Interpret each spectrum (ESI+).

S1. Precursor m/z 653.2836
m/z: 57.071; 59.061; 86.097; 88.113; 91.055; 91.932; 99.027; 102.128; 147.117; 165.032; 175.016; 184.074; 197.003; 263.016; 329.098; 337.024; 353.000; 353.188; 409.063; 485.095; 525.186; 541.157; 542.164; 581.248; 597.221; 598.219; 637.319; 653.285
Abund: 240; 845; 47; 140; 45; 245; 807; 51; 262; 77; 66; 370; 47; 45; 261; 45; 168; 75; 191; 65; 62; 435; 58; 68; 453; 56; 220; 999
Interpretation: Losses from the precursor: C4H8 to 597.221. Fragments with one fitting formula: 102.128 C6H16N+, 88.113 C5H14N+, 86.097 C5H12N+, 59.061 C2H7N2+, 57.071 C4H9+. Formula: undetermined. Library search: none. RT 5.1 min.

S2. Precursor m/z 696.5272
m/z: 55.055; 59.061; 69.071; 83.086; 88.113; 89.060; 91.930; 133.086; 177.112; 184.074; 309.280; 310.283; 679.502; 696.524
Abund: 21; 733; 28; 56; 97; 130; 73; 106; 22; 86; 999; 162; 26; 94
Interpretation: Fragments: 309.280 C20H37O2+, 133.086 C6H13O3+, 89.060 C4H9O2+, 83.086 C6H11+. Tentatively CCCCCCCCC=CCCCCCCCC(=O)OCCOCCOCCOCCOCCOCCOCCOCCOCCO or a related isomer (C36H70O11, [M+NH4]+). (p = 0.57). RT 5.1 min.
Structure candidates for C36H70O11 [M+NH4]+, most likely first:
CCCCCCCCC=CCCCCCCCC(=O)OCCOCCOCCOCCOCCOCCOCCOCCOCCO 0.57
none of these 0.43

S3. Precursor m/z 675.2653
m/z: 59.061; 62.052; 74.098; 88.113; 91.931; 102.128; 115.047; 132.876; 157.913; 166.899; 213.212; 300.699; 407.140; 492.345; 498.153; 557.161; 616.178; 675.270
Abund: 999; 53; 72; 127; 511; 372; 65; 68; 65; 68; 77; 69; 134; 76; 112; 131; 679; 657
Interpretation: Fragments with one fitting formula: 102.128 C6H16N+, 88.113 C5H14N+, 74.098 C4H12N+, 59.061 C2H7N2+. Formula: undetermined. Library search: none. RT 5.1 min.

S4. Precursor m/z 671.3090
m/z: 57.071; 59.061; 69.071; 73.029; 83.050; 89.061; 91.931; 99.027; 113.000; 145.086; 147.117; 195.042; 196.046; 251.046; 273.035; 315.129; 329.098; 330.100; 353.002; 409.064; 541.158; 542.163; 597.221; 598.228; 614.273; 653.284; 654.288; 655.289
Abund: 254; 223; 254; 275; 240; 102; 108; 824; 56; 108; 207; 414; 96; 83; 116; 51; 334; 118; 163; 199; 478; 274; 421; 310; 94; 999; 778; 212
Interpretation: Losses from the precursor: NH3 to 654.288. Fragments with one fitting formula: 89.061 C4H9O2+, 73.029 C3H5O2+, 69.071 C5H9+, 59.061 C2H7N2+, 57.071 C4H9+. Formula: undetermined. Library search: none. RT 5.1 min.

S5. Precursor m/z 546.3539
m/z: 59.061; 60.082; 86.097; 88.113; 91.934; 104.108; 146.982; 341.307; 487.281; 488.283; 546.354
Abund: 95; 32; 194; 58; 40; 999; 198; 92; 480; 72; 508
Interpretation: Losses from the precursor: C3H9N to 487.281. Main product ions: 487.281 C23H45NaO7P+, 146.982 C2H5NaO4P+, 104.108 C5H14NO+, 86.097 C5H12N+. Likely formula C26H54NO7P ([M+Na]+, ion C26H54NNaO7P+). Likely class: Glycerophospholipids. (p = 0.97). RT 5.2 min.

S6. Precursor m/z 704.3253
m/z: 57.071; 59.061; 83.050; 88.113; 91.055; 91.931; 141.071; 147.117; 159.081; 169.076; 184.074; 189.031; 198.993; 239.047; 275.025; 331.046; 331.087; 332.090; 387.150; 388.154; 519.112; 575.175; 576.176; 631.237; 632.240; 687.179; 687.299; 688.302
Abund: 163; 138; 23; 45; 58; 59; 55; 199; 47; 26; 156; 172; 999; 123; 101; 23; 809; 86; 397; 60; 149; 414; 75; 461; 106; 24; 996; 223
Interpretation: Losses from the precursor: NH3 to 687.299. Tentative formulas, best first: C38H44F2N5O6+ (score 0.84, explains 98%). Under C38H44F2N5O6+: fragment formulas: 687.299 C38H41F2N4O6+, 631.237 C34H33F2N4O6+. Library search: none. RT 5.2 min.

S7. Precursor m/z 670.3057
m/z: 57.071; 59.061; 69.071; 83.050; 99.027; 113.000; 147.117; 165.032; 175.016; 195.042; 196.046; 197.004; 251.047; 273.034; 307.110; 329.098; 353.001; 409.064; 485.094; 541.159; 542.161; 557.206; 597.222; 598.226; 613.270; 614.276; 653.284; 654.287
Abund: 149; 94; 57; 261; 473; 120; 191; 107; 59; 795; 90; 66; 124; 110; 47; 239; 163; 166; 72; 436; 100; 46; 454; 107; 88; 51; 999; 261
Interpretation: Losses from the precursor: NH3 to 653.284. Fragments with one fitting formula: 69.071 C5H9+, 59.061 C2H7N2+, 57.071 C4H9+. Formula: undetermined. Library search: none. RT 5.2 min.

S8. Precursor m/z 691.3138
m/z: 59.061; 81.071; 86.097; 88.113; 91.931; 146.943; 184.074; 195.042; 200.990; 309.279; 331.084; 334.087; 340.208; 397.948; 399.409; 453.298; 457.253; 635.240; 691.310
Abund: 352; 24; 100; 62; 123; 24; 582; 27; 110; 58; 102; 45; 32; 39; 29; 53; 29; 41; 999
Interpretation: Fragments with one fitting formula: 88.113 C5H14N+, 86.097 C5H12N+, 59.061 C2H7N2+. Formula: undetermined. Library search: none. RT 5.2 min.

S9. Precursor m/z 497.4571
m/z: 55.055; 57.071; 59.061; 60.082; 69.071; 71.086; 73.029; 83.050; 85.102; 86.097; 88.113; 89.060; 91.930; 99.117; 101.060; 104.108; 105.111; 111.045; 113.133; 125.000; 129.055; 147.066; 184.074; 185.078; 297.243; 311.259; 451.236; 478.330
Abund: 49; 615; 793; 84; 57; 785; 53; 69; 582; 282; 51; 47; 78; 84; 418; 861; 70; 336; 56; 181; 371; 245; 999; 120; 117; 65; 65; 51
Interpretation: Fragments with one fitting formula: 104.108 C5H14NO+, 85.102 C6H13+, 71.086 C5H11+, 59.061 C2H7N2+, 57.071 C4H9+. Possible markers: 104.108 (choline). Formula: undetermined. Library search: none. RT 5.2 min.

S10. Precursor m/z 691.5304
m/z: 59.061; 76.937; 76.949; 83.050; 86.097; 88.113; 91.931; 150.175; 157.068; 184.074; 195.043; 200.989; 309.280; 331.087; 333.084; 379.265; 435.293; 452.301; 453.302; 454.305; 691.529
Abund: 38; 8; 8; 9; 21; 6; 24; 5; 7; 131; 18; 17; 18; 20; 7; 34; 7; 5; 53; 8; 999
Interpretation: Fragments with one fitting formula: 86.097 C5H12N+, 59.061 C2H7N2+. Formula: undetermined. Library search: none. RT 5.2 min.

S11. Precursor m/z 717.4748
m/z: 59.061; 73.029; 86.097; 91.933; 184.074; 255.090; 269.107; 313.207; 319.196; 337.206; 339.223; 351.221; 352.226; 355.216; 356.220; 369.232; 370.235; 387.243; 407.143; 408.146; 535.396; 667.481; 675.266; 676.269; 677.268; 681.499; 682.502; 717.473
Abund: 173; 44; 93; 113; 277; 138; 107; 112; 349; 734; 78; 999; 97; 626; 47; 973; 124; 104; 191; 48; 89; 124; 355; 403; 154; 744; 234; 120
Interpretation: Losses from the precursor: HCl to 681.499. Fragments with one fitting formula: 86.097 C5H12N+, 59.061 C2H7N2+. Formula: undetermined. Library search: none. RT 5.2 min.

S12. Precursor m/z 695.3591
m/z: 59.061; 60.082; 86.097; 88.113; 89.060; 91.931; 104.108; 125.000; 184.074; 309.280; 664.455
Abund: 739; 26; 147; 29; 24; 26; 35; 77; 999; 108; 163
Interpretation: Ion formula probably C35H57N2O8P2+. This ion alone may not settle the call. (p = 0.70). RT 5.2 min.

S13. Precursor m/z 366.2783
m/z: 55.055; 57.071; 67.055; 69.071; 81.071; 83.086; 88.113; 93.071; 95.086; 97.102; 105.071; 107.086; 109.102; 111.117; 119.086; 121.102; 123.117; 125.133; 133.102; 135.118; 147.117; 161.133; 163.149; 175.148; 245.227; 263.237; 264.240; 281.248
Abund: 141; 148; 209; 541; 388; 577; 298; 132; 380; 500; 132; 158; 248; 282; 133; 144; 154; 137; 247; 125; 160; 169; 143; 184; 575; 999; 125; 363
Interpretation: Composition C19H41ClNO3+; not identified further. This ion alone may not settle the call. (p = 0.92). RT 5.2 min.

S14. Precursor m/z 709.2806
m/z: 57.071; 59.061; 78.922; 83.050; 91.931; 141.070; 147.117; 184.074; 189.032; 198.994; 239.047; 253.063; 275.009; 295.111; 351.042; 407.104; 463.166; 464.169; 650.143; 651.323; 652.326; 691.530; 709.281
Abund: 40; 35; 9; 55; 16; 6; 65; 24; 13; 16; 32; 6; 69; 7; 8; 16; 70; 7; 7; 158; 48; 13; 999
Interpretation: Fragments with one fitting formula: 147.117 C11H15+, 59.061 C2H7N2+, 57.071 C4H9+. Formula: undetermined. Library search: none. RT 5.2 min.

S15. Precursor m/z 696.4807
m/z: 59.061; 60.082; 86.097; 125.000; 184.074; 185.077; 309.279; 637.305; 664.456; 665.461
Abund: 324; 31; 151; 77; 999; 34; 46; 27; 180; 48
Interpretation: Losses from the precursor: CH4O to 664.456. Fragments with one fitting formula: 86.097 C5H12N+, 59.061 C2H7N2+. Formula: undetermined. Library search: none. RT 5.2 min.

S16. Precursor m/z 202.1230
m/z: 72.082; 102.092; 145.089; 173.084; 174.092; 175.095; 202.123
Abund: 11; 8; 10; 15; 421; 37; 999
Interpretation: Losses from the precursor: C2H4 to 174.092. [M+H]+ of C13H15NO; best candidate, uncertain: 6-ethoxy-2,4-dimethylquinoline, CCOc1ccc2nc(C)cc(C)c2c1. (p = 0.66). RT 5.2 min.
Structure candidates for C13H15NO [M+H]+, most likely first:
6-ethoxy-2,4-dimethylquinoline, CCOc1ccc2nc(C)cc(C)c2c1 0.66
none of these 0.34

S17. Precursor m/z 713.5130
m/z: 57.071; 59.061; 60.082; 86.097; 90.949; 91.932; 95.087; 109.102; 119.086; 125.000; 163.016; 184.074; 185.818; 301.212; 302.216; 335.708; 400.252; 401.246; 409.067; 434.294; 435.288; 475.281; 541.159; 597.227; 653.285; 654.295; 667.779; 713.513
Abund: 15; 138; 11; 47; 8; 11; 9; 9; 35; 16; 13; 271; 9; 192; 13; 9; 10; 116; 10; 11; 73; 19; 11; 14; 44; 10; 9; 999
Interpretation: Fragments with one fitting formula: 119.086 C9H11+, 86.097 C5H12N+, 59.061 C2H7N2+, 57.071 C4H9+. Formula: undetermined. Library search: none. RT 5.2 min.

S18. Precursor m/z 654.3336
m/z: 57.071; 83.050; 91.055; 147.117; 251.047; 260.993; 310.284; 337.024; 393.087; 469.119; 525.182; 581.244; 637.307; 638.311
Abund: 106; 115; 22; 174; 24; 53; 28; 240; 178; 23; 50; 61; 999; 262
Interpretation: Losses from the precursor: NH3 to 637.307. Fragments: 637.307 C33H51O8P2+, 581.244 C29H43O8P2+, 393.087 C15H23O8P2+, 147.117 C11H15+, 83.050 C5H7O+, 57.071 C4H9+. [M+NH4]+ of C33H50O8P2; best candidate, uncertain: CC(C)(C)c1ccc(OP2(=O)OCC3(CO2)COP(=O)(Oc2ccc(C(C)(C)C)cc2C(C)(C)C)OC3)c(C(C)(C)C)c1. (p = 0.62). RT 5.3 min.
Structure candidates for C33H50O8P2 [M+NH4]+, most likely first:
CC(C)(C)c1ccc(OP2(=O)OCC3(CO2)COP(=O)(Oc2ccc(C(C)(C)C)cc2C(C)(C)C)OC3)c(C(C)(C)C)c1 0.62
none of these 0.38

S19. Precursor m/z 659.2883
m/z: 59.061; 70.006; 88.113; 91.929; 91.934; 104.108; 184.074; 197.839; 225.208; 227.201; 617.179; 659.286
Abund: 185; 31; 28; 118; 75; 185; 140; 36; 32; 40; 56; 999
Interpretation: Fragments with one fitting formula: 104.108 C5H14NO+, 88.113 C5H14N+, 59.061 C2H7N2+. Possible markers: 104.108 (choline). Formula: undetermined. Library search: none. RT 5.3 min.

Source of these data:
Species: Homo sapiens
Mass spectrometer: Q-Exactive
Preparation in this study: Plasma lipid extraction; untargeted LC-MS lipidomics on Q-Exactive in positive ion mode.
This injection: material: plasma; clinical group: early-stage lung cancer; method: positive mode LC-MS, Q-Exactive
Title: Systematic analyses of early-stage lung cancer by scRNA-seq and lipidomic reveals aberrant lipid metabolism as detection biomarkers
